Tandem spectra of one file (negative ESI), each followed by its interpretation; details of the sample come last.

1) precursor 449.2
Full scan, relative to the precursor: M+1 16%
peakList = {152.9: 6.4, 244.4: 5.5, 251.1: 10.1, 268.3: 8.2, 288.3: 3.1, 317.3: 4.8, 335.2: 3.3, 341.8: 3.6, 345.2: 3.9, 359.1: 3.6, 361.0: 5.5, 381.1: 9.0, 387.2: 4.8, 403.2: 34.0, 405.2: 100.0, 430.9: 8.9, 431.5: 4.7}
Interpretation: Best ion formula, uncertain: C19H29O12-. This scan alone may not settle the call. It comes off at 33.5 min. Collision energy 35.

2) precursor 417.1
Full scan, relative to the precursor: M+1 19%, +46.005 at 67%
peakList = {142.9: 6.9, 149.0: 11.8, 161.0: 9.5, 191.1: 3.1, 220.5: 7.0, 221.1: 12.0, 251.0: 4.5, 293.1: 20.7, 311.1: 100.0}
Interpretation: Ion formula C18H25O11-; adduct and structure open. This scan alone may not settle the call. It comes off at 34.5 min. Collision energy 35.

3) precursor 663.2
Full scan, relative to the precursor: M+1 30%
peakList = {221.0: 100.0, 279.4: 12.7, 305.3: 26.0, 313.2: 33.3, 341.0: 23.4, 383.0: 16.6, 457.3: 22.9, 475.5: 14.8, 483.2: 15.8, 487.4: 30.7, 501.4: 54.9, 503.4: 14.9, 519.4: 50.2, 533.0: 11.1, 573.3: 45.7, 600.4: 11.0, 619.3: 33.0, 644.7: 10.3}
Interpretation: Best ion formula, uncertain: C28H39O18-. This scan alone may not settle the call. It comes off at 36.3 min. Collision energy 35.

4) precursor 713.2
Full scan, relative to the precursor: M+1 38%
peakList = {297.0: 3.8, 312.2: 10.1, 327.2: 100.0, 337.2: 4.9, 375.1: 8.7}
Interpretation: Ion formula C32H41O18-; adduct and structure open. This scan alone may not settle the call. Estimated probability 0.91. It comes off at 35.2 min. Collision energy 35.

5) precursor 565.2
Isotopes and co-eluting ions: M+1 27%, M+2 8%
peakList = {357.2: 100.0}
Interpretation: Ion formula C23H33O16-; adduct and structure open. This scan alone may not settle the call. It comes off at 34.1 min. Collision energy 35.

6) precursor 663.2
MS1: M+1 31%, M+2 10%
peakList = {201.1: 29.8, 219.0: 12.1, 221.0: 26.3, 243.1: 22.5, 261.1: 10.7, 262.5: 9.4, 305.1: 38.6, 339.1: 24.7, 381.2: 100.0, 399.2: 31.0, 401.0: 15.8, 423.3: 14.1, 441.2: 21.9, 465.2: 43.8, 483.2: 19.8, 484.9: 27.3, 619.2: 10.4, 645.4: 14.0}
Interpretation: Ion formula C28H39O18-; adduct and structure open. This scan alone may not settle the call. It comes off at 34.4 min. Collision energy 35.

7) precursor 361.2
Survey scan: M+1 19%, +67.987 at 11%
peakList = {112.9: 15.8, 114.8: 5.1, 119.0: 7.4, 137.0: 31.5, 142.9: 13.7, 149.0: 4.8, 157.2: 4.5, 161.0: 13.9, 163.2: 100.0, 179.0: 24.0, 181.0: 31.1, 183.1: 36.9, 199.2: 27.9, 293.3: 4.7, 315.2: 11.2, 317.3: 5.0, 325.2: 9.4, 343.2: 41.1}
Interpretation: Ion formula C16H25O9-; adduct and structure open. Another ion of the same compound would help confirm this. It comes off at 35.7 min. Collision energy 35.

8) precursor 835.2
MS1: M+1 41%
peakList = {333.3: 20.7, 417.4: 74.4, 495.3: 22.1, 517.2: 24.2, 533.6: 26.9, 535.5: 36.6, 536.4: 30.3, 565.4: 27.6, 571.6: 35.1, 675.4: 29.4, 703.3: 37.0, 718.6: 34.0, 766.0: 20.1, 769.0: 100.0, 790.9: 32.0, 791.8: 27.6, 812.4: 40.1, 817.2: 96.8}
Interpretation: Ion formula C34H43O24-; adduct and structure open. Another ion of the same compound would help confirm this. It comes off at 34.9 min. Collision energy 35.

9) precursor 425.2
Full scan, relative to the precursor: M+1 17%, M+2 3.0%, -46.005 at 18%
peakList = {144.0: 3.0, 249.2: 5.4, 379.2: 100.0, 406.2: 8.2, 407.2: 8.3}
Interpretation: Best ion formula, uncertain: C17H29O12-. This scan alone may not settle the call. It comes off at 35.3 min. Collision energy 35.

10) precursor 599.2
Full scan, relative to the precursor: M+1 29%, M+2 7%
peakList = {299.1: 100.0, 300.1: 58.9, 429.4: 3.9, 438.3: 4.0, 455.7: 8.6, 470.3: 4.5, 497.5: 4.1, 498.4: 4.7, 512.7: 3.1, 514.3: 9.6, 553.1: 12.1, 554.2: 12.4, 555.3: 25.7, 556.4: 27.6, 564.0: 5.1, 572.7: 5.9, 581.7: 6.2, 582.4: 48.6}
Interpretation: Best ion formula, uncertain: C26H31O16-. This scan alone may not settle the call. It comes off at 34.7 min. Collision energy 35.

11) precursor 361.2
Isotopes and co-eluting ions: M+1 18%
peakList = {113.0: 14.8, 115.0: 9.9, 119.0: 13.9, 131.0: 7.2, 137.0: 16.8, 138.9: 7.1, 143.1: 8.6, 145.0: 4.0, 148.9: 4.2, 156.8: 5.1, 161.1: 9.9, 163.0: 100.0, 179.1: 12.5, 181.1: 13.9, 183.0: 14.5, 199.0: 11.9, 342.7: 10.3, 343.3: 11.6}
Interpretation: Best ion formula, uncertain: C16H25O9-. This scan alone may not settle the call. It comes off at 33.3 min. Collision energy 35.

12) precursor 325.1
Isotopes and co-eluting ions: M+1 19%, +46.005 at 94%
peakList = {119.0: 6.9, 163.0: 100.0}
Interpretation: Best ion formula, uncertain: C15H17O8-. Another ion of the same compound would help confirm this. It comes off at 36.3 min. Collision energy 35.

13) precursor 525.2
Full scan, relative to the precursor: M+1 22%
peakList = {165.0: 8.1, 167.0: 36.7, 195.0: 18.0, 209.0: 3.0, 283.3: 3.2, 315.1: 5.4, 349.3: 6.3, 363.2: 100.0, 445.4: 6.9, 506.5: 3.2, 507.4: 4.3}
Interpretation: Best ion formula, uncertain: C24H29O13-. This scan alone may not settle the call. It comes off at 34.7 min. Collision energy 35.

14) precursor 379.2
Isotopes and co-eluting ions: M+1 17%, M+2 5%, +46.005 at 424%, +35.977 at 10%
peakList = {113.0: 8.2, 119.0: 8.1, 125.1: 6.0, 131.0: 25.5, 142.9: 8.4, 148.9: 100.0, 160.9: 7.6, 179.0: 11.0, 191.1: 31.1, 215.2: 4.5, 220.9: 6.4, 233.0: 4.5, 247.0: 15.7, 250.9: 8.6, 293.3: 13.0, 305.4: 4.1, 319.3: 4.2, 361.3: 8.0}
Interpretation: Best ion formula, uncertain: C16H27O10-. This scan alone may not settle the call. It comes off at 35.6 min. Collision energy 35.

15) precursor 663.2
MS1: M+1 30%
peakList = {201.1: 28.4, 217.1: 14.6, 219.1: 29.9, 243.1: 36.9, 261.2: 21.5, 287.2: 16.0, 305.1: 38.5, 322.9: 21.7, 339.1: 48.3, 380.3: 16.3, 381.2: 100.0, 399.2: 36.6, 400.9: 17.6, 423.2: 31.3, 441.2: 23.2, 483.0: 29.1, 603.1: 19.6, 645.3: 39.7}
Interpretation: Ion formula C28H39O18-; adduct and structure open. This scan alone may not settle the call. It comes off at 35.4 min. Collision energy 35.

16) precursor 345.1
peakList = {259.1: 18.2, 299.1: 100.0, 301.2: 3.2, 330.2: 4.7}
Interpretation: Ion formula C15H21O9-; adduct and structure open. This scan alone may not settle the call. It comes off at 33.4 min. Collision energy 35.

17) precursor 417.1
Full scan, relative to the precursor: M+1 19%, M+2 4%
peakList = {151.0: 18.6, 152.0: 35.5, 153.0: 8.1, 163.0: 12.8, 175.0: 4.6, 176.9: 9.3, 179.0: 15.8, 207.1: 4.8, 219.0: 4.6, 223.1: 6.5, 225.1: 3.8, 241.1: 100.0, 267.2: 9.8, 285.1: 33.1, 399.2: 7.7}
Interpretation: Ion formula C17H21O12-; adduct and structure open. This scan alone may not settle the call. It comes off at 34.8 min. Collision energy 35.

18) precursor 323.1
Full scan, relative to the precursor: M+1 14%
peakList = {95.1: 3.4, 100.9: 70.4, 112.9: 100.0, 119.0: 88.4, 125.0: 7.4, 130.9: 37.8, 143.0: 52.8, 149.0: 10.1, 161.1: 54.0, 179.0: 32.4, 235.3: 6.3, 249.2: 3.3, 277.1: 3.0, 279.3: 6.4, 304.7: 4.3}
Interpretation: Ion formula C13H23O9-; adduct and structure open. This scan alone may not settle the call. It comes off at 34.8 min. Collision energy 35.

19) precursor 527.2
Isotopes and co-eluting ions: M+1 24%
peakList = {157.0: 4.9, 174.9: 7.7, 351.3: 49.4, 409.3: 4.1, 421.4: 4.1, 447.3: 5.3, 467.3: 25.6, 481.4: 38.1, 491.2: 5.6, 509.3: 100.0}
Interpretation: Ion formula C22H39O14-; adduct and structure open. This scan alone may not settle the call. It comes off at 33.7 min. Collision energy 35.

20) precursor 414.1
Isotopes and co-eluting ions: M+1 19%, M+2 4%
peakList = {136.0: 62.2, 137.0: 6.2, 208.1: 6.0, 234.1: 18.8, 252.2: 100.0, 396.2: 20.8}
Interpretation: Ion formula C17H20NO11-; adduct and structure open. This scan alone may not settle the call. It comes off at 33.8 min. Collision energy 35.

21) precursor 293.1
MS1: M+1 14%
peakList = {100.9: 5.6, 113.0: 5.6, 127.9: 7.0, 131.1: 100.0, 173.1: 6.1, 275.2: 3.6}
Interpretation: Best ion formula, uncertain: C12H21O8-. May be an in-source fragment. It comes off at 35.5 min. Collision energy 35.

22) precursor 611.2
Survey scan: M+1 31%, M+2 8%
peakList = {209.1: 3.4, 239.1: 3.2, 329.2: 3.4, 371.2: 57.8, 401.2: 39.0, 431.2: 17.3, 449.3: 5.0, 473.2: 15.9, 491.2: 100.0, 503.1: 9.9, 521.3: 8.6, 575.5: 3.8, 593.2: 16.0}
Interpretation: Best ion formula, uncertain: C27H31O16-. This scan alone may not settle the call. It comes off at 33.8 min. Collision energy 35.

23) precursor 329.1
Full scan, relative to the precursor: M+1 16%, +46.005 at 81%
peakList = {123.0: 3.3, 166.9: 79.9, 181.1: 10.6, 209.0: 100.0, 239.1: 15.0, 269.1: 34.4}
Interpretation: Best ion formula, uncertain: C14H17O9-. The call may need more than this one scan. It comes off at 33.4 min. Collision energy 35.

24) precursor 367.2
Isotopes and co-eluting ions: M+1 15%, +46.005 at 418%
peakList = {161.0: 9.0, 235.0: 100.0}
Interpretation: Ion formula C15H27O10-; adduct and structure open. This scan alone may not settle the call. It comes off at 34.3 min. Collision energy 35.

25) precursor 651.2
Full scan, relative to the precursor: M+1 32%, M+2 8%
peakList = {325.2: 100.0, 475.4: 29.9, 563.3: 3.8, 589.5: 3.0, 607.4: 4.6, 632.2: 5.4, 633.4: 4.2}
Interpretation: Best ion formula, uncertain: C30H35O16-. This scan alone may not settle the call. Estimated probability 0.80. It comes off at 36.0 min. Collision energy 35.

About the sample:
Listed for the study as a whole: Petroselinum crispum, blank sample
Acquired on: LTQ-FT (Thermo Fisher Scientific)
Run details: tissue: root; cultivar: Paramount; organism: Petroselinum crispum; treatment: cultivation shelf grown
Project: LC-MS analysis of parsley
Repository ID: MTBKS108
